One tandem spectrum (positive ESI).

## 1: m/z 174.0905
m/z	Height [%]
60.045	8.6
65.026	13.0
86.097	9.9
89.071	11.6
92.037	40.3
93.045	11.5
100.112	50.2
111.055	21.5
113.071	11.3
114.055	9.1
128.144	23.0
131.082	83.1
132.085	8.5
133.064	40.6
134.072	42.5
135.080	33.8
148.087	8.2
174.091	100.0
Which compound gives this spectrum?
Fragments with one fitting formula: 134.072 C7H8N3+, 100.112 C6H14N+, 86.097 C5H12N+, 60.045 C2H6NO+. It comes off at 493 s.

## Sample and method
Organism: Homo sapiens
Mass spectrometer: Q Exactive
Study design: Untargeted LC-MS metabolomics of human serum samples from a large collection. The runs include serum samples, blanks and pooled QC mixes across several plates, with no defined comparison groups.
Material: serum
Title: U19 T1000 Serum Untargeted Metabolomics
Repository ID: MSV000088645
